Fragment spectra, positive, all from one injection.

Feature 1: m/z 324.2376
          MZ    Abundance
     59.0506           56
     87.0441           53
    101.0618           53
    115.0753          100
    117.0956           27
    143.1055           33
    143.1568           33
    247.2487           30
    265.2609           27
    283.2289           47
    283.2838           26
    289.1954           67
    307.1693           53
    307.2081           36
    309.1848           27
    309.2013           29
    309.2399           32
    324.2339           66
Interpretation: Low-mass fragments fit 115.0753 C6H11O2+, 87.0441 C4H7O2+. Formula: undetermined. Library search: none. Retention time: 179 s.

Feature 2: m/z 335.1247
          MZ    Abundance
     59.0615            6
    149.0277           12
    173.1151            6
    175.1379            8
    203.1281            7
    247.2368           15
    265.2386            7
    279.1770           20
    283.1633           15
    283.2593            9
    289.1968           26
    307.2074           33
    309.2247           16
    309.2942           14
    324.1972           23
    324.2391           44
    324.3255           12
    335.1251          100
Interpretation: Ion formula probably C19H20NaO4+. Another ion of the same compound would help confirm this. Much of the strong signal is not assigned to this ion. Retention time: 180 s.

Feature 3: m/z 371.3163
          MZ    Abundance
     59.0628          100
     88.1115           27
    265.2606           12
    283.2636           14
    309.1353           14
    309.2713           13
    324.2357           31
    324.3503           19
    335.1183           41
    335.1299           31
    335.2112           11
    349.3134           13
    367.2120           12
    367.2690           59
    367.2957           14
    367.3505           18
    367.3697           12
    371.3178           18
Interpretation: Low-mass fragments fit 88.1115 C5H14N+. Formula: undetermined. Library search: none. Retention time: 180 s.

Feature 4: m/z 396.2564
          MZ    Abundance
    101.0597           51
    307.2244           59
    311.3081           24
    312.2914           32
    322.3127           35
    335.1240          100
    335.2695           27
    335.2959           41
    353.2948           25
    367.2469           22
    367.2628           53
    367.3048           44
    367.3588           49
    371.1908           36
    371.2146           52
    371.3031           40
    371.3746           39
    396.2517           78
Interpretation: Low-mass fragments fit 101.0597 C5H9O2+. Formula: undetermined. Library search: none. Retention time: 180 s.

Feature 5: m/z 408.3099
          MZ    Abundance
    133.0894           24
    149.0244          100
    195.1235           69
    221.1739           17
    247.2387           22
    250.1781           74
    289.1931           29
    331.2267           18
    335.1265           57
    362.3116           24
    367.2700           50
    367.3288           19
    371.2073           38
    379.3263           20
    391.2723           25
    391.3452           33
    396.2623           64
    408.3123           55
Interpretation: Ion formula probably C24H42NO4+. This scan alone may not settle the call. Retention time: 180 s.

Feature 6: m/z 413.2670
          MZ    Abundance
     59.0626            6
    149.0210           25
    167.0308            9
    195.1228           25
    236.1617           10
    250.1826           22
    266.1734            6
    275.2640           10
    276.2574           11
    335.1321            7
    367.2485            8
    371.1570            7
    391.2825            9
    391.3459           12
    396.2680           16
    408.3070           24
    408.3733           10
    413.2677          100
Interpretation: Ion formula probably C24H38NaO4+. Retention time: 180 s.

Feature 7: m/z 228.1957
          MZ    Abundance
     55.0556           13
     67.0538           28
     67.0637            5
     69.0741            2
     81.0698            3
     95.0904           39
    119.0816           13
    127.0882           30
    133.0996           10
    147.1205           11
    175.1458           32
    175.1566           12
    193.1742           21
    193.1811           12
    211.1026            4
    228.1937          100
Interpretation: Low-mass fragments fit 81.0698 C6H9+, 67.0538 C5H7+. Formula: undetermined. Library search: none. Retention time: 182 s.

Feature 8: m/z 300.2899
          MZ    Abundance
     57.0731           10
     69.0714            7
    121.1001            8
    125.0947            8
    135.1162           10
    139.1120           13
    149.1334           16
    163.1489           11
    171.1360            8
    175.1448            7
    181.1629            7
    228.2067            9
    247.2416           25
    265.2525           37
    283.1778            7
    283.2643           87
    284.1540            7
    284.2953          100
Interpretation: Ion formula C18H38NO2+; adduct and structure open. Confidence 1.00. Retention time: 182 s.
Peak assignments: 121.1001 C9H13+ | 135.1162 C10H15+ | 139.1120 C9H15O+ | 163.1489 C12H19+ | 247.2416 C18H31+ (loss of 2 H2O + NH3) | 265.2525 C18H33O+ (loss of H2O + NH3) | 283.2643 C18H35O2+ (loss of NH3)

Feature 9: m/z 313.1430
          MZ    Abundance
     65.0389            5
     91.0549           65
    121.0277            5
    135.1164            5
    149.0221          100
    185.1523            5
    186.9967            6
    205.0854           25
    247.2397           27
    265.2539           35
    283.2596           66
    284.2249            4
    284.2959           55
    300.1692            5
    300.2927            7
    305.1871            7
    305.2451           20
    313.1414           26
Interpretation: Ion formula C19H21O4+; adduct and structure open. Retention time: 182 s.

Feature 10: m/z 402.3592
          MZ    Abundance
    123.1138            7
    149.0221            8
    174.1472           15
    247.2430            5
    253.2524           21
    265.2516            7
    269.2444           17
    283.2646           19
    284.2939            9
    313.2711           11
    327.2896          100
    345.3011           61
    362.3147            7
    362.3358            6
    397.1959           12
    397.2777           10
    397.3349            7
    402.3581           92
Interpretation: Ion formula probably C23H48NO4+. Confidence 0.75. Retention time: 183 s.
Peak assignments: 253.2524 C17H33O+ | 284.2939 C18H38NO+ | 327.2896 C20H39O3+ (loss of C3H9NO) | 345.3011 C20H41O4+ (loss of C3H7N) | 402.3581 precursor

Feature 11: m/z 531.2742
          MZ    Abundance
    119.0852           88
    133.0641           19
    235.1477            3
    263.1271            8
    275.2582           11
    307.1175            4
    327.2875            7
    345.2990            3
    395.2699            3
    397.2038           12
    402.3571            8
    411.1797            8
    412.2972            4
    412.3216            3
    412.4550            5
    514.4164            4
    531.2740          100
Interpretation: Ranked ion formulas (unconfirmed): C29H40KN4O3+, score 0.65; C25H43N2O8S+, score 0.08. The first would be C29H40N4O3 as [M+K]+. Assuming C29H40KN4O3+: main product ions: 411.1797 C20H28KN4O3+, 397.2038 C25H30KN2+, 263.1271 C11H20KN4O+, 133.0641 C9H9O+, 119.0852 C9H11+. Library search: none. Retention time: 183 s.

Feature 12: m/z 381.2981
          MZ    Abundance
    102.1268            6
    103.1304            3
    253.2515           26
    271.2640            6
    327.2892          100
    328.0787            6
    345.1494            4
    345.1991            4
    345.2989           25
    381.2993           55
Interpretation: Tentatively the lipid MG 18:0 (C21H42O4, [M+Na]+). Confidence 0.52. Retention time: 185 s.
Peak assignments: 253.2515 C17H33O+ | 271.2640 C17H35O2+ | 327.2892 C20H39O3+ (loss of CH3NaO) | 345.2989 C20H41O4+ (loss of CHNa) | 381.2993 precursor

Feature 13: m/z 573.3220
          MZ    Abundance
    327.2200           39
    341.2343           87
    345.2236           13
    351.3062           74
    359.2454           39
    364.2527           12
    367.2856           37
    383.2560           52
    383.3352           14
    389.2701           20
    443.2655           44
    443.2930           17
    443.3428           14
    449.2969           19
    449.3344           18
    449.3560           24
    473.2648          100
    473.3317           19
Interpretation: Formula: undetermined. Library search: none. Retention time: 188 s.

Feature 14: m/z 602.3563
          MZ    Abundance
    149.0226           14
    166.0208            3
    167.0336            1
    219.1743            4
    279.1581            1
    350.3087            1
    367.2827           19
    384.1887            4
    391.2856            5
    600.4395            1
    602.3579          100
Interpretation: [M+Na]+ of C34H49N3O5, probably Cn1c(=O)n(Cc2cc(C(C)(C)C)c(O)c(C(C)(C)C)c2)c(=O)n(Cc2cc(C(C)(C)C)c(O)c(C(C)(C)C)c2)c1=O. This scan alone may not settle the call. Confidence 0.70. Retention time: 190 s.
Ranked candidates for C34H49N3O5 [M+Na]+: Cn1c(=O)n(Cc2cc(C(C)(C)C)c(O)c(C(C)(C)C)c2)c(=O)n(Cc2cc(C(C)(C)C)c(O)c(C(C)(C)C)c2)c1=O: 0.70 | other: 0.30
Peak assignments: 149.0226 C8H5O3+ | 167.0336 C8H7O4+ | 219.1743 C15H23O+ (*Cc1cc(C(C)(C)C)c(O)c(C(C)(C)C)c1) | 279.1581 C16H23O4+ | 384.1887 C19H27N3NaO4+ | 391.2856 C24H39O4+ | 602.3579 precursor

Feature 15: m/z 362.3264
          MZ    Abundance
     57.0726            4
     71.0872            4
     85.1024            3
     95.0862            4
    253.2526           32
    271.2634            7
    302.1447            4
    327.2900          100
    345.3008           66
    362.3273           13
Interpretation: Likely the lipid MG 17:0 (C20H40O4, [M+NH4]+). Confidence 0.83. Retention time: 192 s.
Peak assignments: 253.2526 C17H33O+ | 271.2634 C17H35O2+ (loss of C3H9NO2) | 327.2900 C20H39O3+ (loss of H2O + NH3) | 345.3008 C20H41O4+ (loss of NH3) | 362.3273 precursor

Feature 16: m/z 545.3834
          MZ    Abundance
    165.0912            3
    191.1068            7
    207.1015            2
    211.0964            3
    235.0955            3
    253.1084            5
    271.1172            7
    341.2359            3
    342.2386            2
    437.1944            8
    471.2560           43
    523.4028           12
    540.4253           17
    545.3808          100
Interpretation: Ion formula probably C31H54NaO6+. Retention time: 193 s.

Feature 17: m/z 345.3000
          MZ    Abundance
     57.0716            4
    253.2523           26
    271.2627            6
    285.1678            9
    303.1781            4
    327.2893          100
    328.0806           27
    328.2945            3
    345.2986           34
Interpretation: Tentatively the lipid MG 17:0 (C20H40O4, [M+H]+). This scan alone may not settle the call. Confidence 0.54. Retention time: 196 s.
Peak assignments: 253.2523 C17H33O+ (loss of C3H8O3) | 271.2627 C17H35O2+ (loss of C3H6O2) | 327.2893 C20H39O3+ (loss of H2O) | 345.2986 precursor

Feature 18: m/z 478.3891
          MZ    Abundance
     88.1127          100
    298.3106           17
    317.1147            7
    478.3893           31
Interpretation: Ion formula probably C29H52NO4+. Confidence 0.81. Retention time: 200 s.
Peak assignments: 88.1127 C5H14N+ | 298.3106 C19H40NO+ | 478.3893 precursor

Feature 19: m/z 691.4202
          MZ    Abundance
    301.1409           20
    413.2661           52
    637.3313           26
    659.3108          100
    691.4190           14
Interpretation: Ion formula probably C40H60NaO8+. This scan alone may not settle the call. Much of the strong signal is not assigned to this ion. Retention time: 201 s.

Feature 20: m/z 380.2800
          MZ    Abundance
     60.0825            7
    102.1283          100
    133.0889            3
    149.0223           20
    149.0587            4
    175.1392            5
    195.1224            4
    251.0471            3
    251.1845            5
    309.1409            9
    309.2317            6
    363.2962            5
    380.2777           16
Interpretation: Ion formula probably C22H38NO4+. This scan alone may not settle the call. Confidence 0.88. Retention time: 202 s.
Peak assignments: 102.1283 C6H16N+ | 149.0223 C8H5O3+ | 380.2777 precursor

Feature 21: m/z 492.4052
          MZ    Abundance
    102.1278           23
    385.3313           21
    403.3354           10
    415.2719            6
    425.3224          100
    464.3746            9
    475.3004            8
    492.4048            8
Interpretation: Ion formula C30H54NO4+; adduct and structure open. This scan alone may not settle the call. Much of the strong signal is not assigned to this ion. Retention time: 203 s.

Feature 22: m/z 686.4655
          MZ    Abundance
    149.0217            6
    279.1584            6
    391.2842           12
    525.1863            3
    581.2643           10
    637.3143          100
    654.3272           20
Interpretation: Ion formula probably C40H64NO8+. Another ion of the same compound would help confirm this. Much of the strong signal is not assigned to this ion. Retention time: 204 s.

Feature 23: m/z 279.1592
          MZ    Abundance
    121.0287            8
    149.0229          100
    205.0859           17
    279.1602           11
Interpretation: [M+H]+ of C16H22O4; a weak lead is Dibutyl phthalate, CCCCOC(=O)c1ccccc1C(=O)OCCCC or something close to it. Likely class: Benzene and substituted derivatives. Confidence 0.52. Retention time: 205 s.
Ranked candidates for C16H22O4 [M+H]+: Dibutyl phthalate, CCCCOC(=O)c1ccccc1C(=O)OCCCC: 0.41 | Octyl hydrogen phthalate, CCCCCCCCOC(=O)c1ccccc1C(=O)O: 0.09 | Butyl isobutyl phthalate, CCCCOC(=O)c1ccccc1C(=O)OCC(C)C: 0.07 | Diisobutyl phthalate, CC(C)COC(=O)c1ccccc1C(=O)OCC(C)C: 0.07 | other: 0.36
Peak assignments: 121.0287 C7H5O2+ | 149.0229 C8H5O3+ | 205.0859 C12H13O3+ (loss of C4H10O) | 279.1602 precursor

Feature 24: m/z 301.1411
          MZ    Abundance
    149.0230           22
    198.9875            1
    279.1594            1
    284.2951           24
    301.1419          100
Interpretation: Ion formula probably C16H22NaO4+. Retention time: 205 s.

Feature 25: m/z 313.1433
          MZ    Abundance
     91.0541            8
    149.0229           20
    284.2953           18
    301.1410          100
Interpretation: Ion formula C19H21O4+; adduct and structure open. This scan alone may not settle the call. Retention time: 205 s.

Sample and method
Organism: Mus musculus
Run details: genotype: ABCA1/ABCG1 double knockout, RPE specific (Tyrosinase Cre); method: QTOF positive mode; sex: female; time: 1 year old; material: retinal tissue
Title: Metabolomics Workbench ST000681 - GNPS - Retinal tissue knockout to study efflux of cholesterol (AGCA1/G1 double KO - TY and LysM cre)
